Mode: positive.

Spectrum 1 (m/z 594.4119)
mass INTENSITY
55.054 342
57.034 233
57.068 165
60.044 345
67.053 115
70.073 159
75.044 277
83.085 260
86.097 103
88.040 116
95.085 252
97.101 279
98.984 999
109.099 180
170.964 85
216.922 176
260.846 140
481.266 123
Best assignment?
Fragment formulas: 98.984 H4O4P+, 97.101 C7H13+, 95.085 C7H11+, 83.085 C6H11+, 75.044 C3H7O2+, 55.054 C4H7+. Ion formula probably C30H61NO8P+. Elutes at 14.9 min.

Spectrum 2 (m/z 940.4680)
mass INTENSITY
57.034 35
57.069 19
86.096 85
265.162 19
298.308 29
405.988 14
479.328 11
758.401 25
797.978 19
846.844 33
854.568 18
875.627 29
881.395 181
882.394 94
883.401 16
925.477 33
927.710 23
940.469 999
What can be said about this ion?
Mass differences fit C3H9N to 881.395. Small ions: 86.096 C5H12N+, 57.069 C4H9+, 57.034 C3H5O+. Possible markers: 86.096 (leucine or isoleucine immonium). No formula scored well. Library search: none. Elutes at 14.5 min.

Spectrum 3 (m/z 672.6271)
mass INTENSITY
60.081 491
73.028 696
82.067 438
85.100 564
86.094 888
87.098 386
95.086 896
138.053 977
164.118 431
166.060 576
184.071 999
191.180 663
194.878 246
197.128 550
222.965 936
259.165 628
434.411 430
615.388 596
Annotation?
Small ions: 95.086 C7H11+, 73.028 C3H5O2+, 60.081 C3H10N+. No formula scored well. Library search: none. Elutes at 14.5 min.

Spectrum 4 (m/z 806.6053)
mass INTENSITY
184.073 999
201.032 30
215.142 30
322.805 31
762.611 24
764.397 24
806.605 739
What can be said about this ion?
Ion formula probably C47H85NO7P+. Elutes at 14.6 min.

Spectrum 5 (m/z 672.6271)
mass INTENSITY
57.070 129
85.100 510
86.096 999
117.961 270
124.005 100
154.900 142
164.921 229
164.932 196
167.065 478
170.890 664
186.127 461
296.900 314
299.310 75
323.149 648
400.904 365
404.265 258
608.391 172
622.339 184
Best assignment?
Small ions: 86.096 C5H12N+, 57.070 C4H9+. Possible markers: 86.096 (leucine or isoleucine immonium). No formula scored well. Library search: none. Elutes at 14.5 min.

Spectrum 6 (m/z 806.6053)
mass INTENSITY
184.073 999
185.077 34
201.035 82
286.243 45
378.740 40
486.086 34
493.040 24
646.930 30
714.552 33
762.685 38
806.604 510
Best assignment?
Ion formula probably C47H85NO7P+. Elutes at 14.7 min.

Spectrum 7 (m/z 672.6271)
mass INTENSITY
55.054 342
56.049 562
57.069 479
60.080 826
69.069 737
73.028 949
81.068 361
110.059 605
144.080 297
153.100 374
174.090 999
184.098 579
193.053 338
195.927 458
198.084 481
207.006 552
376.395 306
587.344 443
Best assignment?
Small ions: 144.080 C10H10N+, 73.028 C3H5O2+, 56.049 C3H6N+, 55.054 C4H7+. No formula scored well. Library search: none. Elutes at 14.6 min.

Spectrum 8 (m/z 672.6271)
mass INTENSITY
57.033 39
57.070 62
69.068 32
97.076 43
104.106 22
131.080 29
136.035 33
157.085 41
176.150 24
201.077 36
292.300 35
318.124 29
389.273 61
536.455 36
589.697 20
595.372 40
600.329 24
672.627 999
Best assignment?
Small ions: 97.076 C5H9N2+, 57.070 C4H9+, 57.033 C3H5O+. No formula scored well. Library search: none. Elutes at 14.6 min.

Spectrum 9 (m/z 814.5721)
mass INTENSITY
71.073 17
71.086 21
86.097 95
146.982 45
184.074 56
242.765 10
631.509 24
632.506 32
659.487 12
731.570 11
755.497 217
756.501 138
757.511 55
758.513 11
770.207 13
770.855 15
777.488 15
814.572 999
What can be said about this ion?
Mass differences fit C3H9N to 755.497. Fragment formulas: 757.511 C43H75NaO7P+, 755.497 C43H73NaO7P+, 146.982 C2H5NaO4P+, 86.097 C5H12N+. Likely the lipid PC O-38:6 (C46H82NO7P, [M+Na]+). Elutes at 14.5 min.

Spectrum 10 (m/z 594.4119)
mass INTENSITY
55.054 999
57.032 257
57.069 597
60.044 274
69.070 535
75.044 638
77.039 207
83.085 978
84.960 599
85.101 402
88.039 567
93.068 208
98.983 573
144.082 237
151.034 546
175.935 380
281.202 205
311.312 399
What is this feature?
Fragments: 83.085 C6H11+, 75.044 C3H7O2+, 57.069 C4H9+, 55.054 C4H7+. Ion formula probably C30H61NO8P+. Elutes at 14.8 min.

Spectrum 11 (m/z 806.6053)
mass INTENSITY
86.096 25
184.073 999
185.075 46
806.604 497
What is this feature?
Ion formula probably C47H85NO7P+. Likely class: Glycerophospholipids. Elutes at 14.5 min.

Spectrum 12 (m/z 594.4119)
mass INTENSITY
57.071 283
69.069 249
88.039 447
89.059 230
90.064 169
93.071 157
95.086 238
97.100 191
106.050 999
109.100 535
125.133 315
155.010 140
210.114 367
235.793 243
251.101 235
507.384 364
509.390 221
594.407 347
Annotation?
Main product ions: 125.133 C9H17+, 106.050 C3H8NO3+, 88.039 C3H6NO2+. Tentatively the lipid PE 25:0 (C30H60NO8P, [M+H]+). Elutes at 14.9 min.

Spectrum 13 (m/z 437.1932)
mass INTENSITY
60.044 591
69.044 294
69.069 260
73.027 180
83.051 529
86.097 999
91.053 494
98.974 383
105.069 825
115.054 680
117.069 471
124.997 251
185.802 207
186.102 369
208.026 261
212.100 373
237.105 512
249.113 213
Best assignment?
Fragment formulas: 115.054 C9H7+, 105.069 C8H9+, 86.097 C5H12N+, 60.044 C2H6NO+. Ion formula probably C22H25N6O4+. Elutes at 14.6 min.

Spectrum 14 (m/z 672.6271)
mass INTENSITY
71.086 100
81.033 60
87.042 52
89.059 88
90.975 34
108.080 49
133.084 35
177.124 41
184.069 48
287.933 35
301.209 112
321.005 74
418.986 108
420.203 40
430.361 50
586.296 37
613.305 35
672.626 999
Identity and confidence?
Small ions: 89.059 C4H9O2+, 71.086 C5H11+. Possible markers: 89.059 (polyethylene glycol unit). No formula scored well. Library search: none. Elutes at 14.7 min.

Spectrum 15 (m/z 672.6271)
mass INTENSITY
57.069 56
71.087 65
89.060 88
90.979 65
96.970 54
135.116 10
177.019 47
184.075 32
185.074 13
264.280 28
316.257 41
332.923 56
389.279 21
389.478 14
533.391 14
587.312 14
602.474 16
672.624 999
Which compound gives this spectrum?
Small ions: 135.116 C10H15+, 89.060 C4H9O2+. Possible markers: 89.060 (polyethylene glycol unit). No formula scored well. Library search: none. Elutes at 14.6 min.

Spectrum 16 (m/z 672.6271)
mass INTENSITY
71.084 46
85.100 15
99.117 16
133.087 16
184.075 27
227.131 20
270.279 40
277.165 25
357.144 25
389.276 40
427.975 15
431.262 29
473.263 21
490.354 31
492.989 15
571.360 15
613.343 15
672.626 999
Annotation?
Small ions: 99.117 C7H15+. No formula scored well. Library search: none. Elutes at 14.5 min.

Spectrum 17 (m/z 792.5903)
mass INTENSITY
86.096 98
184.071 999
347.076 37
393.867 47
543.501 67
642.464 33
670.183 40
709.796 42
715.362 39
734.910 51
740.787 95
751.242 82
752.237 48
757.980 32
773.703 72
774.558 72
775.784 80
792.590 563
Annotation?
Ion formula probably C46H83NO7P+. Elutes at 14.8 min.

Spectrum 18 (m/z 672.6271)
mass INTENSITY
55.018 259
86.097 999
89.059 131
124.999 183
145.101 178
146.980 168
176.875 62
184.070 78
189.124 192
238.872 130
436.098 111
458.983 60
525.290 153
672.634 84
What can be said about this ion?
Small ions: 145.101 C11H13+, 89.059 C4H9O2+, 86.097 C5H12N+, 55.018 C3H3O+. Possible markers: 86.097 (leucine or isoleucine immonium). Ranked ion formulas (unconfirmed): C44H82NO3+, score 0.45. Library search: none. Elutes at 14.6 min.

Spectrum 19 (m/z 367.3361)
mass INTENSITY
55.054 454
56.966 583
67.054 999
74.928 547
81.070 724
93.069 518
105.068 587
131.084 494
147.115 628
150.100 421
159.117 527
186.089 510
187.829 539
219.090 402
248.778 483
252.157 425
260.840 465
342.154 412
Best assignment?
Fragment formulas: 159.117 C12H15+, 81.070 C6H9+, 67.054 C5H7+. [M+H-2H2O]+ of C27H46O2; a weak lead is cholest-5-ene-3beta,24-diol, CC(C)C(O)CCC(C)C1CCC2C3CC=C4CC(O)CCC4(C)C3CCC12C or something close to it. Much of the strong signal is not assigned to this ion. Elutes at 14.8 min.

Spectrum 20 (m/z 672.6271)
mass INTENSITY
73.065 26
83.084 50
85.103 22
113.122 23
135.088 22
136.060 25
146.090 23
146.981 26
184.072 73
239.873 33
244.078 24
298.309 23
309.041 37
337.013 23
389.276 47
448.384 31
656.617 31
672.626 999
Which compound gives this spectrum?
Small ions: 73.065 C4H9O+. No formula scored well. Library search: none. Elutes at 14.5 min.

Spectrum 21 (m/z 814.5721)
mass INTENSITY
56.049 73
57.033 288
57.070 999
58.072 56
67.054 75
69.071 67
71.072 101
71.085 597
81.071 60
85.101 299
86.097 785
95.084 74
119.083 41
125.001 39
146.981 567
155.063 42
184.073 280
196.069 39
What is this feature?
Tentatively the lipid PC O-38:6 (C46H82NO7P, [M+Na]+). Elutes at 14.5 min.

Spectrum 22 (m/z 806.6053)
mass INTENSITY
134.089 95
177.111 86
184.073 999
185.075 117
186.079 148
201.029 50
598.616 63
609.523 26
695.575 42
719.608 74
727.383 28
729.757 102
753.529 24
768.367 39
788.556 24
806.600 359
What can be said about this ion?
Fragments: 719.608 C45H84O4P+, 695.575 C42H80O5P+, 184.073 C5H15NO4P+. Ion formula probably C47H85NO7P+. Elutes at 14.7 min.

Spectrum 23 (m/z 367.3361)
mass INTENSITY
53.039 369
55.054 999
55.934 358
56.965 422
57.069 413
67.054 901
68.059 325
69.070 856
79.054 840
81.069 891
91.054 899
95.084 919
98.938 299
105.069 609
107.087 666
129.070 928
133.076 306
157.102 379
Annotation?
Small ions: 129.070 C10H9+, 91.054 C7H7+, 81.069 C6H9+, 79.054 C6H7+, 69.070 C5H9+, 67.054 C5H7+, 55.054 C4H7+, 53.039 C4H5+. Possible markers: 91.054 (benzyl or tropylium). No formula scored well. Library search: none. Elutes at 14.8 min.

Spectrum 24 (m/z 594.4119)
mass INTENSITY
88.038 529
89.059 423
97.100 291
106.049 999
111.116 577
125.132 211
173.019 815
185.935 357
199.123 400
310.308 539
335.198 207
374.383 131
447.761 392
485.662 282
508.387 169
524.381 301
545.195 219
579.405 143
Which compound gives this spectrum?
Peaks explained: 335.198 C16H32O5P+, 125.132 C9H17+, 111.116 C8H15+. Ion formula probably C30H61NO8P+. Elutes at 14.8 min.

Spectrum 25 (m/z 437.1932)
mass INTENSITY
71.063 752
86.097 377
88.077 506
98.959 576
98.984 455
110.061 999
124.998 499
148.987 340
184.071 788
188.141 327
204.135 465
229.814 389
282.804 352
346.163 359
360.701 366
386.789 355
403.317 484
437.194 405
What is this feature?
Small ions: 110.061 C6H8NO+, 86.097 C5H12N+. No formula scored well. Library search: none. Elutes at 14.6 min.

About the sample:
Organism or sample type: Tunicata
Mass spectrometer: 6545 Q-TOF LC/MS
Preparation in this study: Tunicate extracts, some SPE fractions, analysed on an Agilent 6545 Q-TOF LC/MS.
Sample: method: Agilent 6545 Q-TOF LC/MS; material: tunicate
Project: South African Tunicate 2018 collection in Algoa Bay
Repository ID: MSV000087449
